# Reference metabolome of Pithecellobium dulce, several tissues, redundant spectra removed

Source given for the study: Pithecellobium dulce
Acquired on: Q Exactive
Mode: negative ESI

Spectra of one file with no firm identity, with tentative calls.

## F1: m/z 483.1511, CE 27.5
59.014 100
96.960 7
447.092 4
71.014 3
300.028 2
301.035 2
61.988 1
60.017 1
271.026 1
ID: Best ion formula, uncertain: C22H27O12-.
Peak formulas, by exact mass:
- m/z 59.014 C2H3O2-

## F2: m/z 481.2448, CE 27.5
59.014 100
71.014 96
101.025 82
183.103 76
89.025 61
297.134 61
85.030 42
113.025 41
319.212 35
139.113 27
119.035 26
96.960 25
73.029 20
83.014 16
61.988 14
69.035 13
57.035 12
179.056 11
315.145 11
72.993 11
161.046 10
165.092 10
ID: Best ion formula, uncertain: C25H37O9-. The call may need more than this one scan.
Peak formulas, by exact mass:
- m/z 57.035 C3H5O-
- m/z 59.014 C2H3O2-
- m/z 69.035 C4H5O-
- m/z 71.014 C3H3O2-
- m/z 72.993 C2HO3-
- m/z 73.029 C3H5O2-
- m/z 83.014 C4H3O2-
- m/z 85.030 C4H5O2-
- m/z 89.025 C3H5O3-
- m/z 101.025 C4H5O3-
- m/z 113.025 C5H5O3-
- m/z 119.035 C4H7O4-
- m/z 139.113 C9H15O-
- m/z 161.046 C6H9O5-
- m/z 165.092 C10H13O2-
- m/z 179.056 C6H11O6-
- m/z 183.103 C10H15O3-
- m/z 297.134 C15H21O6- (loss of C10H16O3)
- m/z 315.145 C15H23O7- (loss of C10H14O2)
- m/z 319.212 C16H31O6- (loss of C9H6O3)

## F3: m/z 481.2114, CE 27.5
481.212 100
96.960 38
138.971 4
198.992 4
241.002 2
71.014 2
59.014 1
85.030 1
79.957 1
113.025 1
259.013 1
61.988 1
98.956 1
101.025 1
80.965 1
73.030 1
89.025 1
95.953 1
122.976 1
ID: Ranked ion formulas (unconfirmed): C21H37O10S-, score 0.10.
